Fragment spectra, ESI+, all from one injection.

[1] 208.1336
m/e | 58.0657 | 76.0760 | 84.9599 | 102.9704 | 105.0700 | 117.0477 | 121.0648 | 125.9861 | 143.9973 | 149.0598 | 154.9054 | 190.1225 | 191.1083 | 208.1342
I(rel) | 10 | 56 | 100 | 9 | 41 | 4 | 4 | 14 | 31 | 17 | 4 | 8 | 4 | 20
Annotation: Best ion formula, uncertain: C12H18NO2+. Much of the strong signal is not assigned to this ion. Retention time: 2.9 min.

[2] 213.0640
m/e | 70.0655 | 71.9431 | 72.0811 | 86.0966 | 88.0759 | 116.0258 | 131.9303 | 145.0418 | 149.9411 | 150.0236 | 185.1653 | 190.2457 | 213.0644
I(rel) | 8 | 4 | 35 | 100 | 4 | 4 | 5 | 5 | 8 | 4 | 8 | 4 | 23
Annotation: Best ion formula, uncertain: C10H10N2NaO2+. Another ion of the same compound would help confirm this. Much of the strong signal is not assigned to this ion. Retention time: 2.9 min.

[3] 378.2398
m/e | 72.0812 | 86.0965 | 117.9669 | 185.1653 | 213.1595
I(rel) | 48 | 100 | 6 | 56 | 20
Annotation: Likely formula C20H31N3O4 ([M+H]+, ion C20H32N3O4+). A better scan would help confirm this. Retention time: 3.1 min.
Possible structures for C20H31N3O4 [M+H]+ (probability): Val-Leu-Phe, CC(C)CC(NC(=O)C(N)C(C)C)C(=O)NC(Cc1ccccc1)C(=O)O (0.13) | Val-Ile-Phe, CCC(C)C(NC(=O)C(N)C(C)C)C(=O)NC(Cc1ccccc1)C(=O)O (0.06) | none of these (0.81)
Fragment ions: m/z 72.0812 C4H10N+ | m/z 86.0965 C5H12N+ | m/z 185.1653 C10H21N2O+ | m/z 213.1595 C11H21N2O2+

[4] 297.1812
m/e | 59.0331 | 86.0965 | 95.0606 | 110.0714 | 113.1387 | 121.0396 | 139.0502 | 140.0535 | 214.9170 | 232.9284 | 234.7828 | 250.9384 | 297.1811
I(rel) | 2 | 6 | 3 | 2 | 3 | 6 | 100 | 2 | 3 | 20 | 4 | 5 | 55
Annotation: Likely formula C15H24N2O4 ([M+H]+, ion C15H25N2O4+). A better scan would help confirm this. Retention time: 2.8 min.
Possible structures for C15H24N2O4 [M+H]+ (probability): CCOC(=O)c1cnn(C)c1COC1CCCC(OC)C1 (0.10) | none of these (0.90)
Fragment ions: m/z 86.0965 C5H12N+ | m/z 121.0396 C6H5N2O+ | m/z 139.0502 C6H7N2O2+ | m/z 297.1811 C15H25N2O4+ (precursor)

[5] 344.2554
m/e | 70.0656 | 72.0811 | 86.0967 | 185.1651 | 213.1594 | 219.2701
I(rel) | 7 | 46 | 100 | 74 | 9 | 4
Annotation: [M+H]+ of C17H33N3O4; a weak lead is Val-Leu-Ile, CCC(C)C(NC(=O)C(CC(C)C)NC(=O)C(N)C(C)C)C(=O)O or something close to it. Retention time: 2.8 min.
Possible structures for C17H33N3O4 [M+H]+ (probability): Val-Ile-Ile, CCC(C)C(NC(=O)C(NC(=O)C(N)C(C)C)C(C)CC)C(=O)O (0.06) | Val-Ile-Leu, CCC(C)C(NC(=O)C(N)C(C)C)C(=O)NC(CC(C)C)C(=O)O (0.04) | Val-Leu-Ile, CCC(C)C(NC(=O)C(CC(C)C)NC(=O)C(N)C(C)C)C(=O)O (0.03) | none of these (0.87)
Fragment ions: m/z 70.0656 C4H8N+ | m/z 72.0811 C4H10N+ | m/z 86.0967 C5H12N+ | m/z 185.1651 C10H21N2O+ | m/z 213.1594 C11H21N2O2+

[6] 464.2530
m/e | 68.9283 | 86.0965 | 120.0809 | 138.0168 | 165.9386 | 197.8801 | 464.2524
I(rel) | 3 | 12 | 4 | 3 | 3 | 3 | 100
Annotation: Likely formula C25H35N3O4 ([M+Na]+, ion C25H35N3NaO4+). Another ion of the same compound would help confirm this. Retention time: 2.8 min.
Fragment ions: m/z 86.0965 C5H12N+ | m/z 120.0809 C8H10N+ | m/z 138.0168 C4H5NNaO3+ | m/z 464.2524 C25H35N3NaO4+ (precursor)

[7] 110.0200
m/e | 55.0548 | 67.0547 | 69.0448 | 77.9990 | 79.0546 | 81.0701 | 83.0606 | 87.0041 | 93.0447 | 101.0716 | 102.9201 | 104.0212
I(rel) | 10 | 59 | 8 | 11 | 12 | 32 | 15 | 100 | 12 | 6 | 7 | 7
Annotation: Likely magnesium adduct ion: MgC2H4N3O+. A better scan would help confirm this. Retention time: 2.9 min.

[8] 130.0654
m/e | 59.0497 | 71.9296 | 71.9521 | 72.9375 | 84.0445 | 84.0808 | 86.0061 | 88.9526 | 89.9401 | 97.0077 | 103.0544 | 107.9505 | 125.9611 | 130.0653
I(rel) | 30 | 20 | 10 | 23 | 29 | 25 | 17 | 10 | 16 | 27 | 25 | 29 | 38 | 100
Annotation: Best ion formula, uncertain: C9H8N+. Another ion of the same compound would help confirm this. Much of the strong signal is not assigned to this ion. Retention time: 3.0 min.

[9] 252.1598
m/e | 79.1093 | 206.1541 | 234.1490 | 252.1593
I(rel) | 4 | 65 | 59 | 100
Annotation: Likely formula C14H21NO3 ([M+H]+, ion C14H22NO3+). Retention time: 3.1 min.
Possible structures for C14H21NO3 [M+H]+ (probability): CCN1C(=O)C2C3CC4C(OC1(C(C)C)C42)C3O (0.07) | O=C(O)C1CCC1C(=O)N1CC2CCCCC2C1 (0.04) | CCCCN1CCC2C=CCC(C(=O)O)C2C1=O (0.04) | none of these (0.85)
Fragment ions: m/z 206.1541 C13H20NO+ | m/z 234.1490 C14H20NO2+ | m/z 252.1593 C14H22NO3+ (precursor)

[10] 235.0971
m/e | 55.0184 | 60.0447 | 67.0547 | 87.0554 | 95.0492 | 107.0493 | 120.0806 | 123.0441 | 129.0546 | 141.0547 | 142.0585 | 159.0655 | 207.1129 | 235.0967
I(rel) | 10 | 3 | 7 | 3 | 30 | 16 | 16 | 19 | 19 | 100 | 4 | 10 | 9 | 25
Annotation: Candidate ion formulas, none certain: C13H15O4+ (score 0.81, explains 70%). If right, neutral C13H14O4, [M+H]+. If C13H15O4+: main product ions: 159.0655 C7H11O4+, 141.0547 C7H9O3+, 129.0546 C6H9O3+, 123.0441 C7H7O2+, 107.0493 C7H7O+, 95.0492 C6H7O+, 67.0547 C5H7+, 55.0184 C3H3O+. Retention time: 3.0 min.

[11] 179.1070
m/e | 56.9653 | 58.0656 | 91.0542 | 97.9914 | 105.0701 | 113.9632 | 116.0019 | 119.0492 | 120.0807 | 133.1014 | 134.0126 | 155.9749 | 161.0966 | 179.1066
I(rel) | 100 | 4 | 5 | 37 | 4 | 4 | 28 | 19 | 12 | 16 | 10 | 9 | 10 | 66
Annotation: Mass differences fit H2O to 161.0966, CH2O2 to 133.1014. By mass alone: 133.1014 C10H13+, 120.0807 C8H10N+. Retention time: 2.9 min.

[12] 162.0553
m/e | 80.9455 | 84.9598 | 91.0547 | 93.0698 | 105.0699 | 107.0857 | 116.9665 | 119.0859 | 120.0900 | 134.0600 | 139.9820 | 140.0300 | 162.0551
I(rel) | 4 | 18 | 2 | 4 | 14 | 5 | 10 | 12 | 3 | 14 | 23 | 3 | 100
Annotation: Best ion formula, uncertain: C9H8NO2+. A better scan would help confirm this. Retention time: 2.9 min.

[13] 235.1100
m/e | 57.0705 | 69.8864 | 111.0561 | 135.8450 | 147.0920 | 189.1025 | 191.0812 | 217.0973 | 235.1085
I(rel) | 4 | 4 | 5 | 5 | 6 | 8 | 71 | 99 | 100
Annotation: Likely formula C12H14N2O3 ([M+H]+, ion C12H15N2O3+). Retention time: 2.9 min.
Fragment ions: m/z 57.0705 C4H9+ | m/z 111.0561 C5H7N2O+ | m/z 147.0920 C9H11N2+ | m/z 189.1025 C11H13N2O+ | m/z 191.0812 C10H11N2O2+ | m/z 217.0973 C12H13N2O2+ | m/z 235.1085 C12H15N2O3+ (precursor)

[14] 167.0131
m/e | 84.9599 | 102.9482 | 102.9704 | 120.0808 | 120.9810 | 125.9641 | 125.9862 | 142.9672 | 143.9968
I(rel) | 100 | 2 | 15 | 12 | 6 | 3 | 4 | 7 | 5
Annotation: Likely calcium adduct ion: CaC5H7N2O2+. Retention time: 2.8 min.

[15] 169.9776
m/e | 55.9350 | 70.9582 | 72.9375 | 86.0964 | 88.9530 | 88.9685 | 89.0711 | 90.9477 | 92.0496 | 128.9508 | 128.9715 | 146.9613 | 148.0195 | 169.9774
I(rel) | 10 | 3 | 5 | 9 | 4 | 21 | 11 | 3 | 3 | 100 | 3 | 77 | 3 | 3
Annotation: Reads as inorganic or metal-containing ion. Retention time: 2.8 min.

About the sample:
Source: Rattus
MS platform: Q Exactive
Study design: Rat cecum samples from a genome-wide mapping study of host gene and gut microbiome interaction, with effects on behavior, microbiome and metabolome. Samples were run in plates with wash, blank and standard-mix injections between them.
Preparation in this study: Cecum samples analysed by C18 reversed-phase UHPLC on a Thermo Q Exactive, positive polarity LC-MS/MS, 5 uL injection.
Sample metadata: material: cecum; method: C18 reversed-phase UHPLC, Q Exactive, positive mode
Dataset: SEED - Rat Cecum
MassIVE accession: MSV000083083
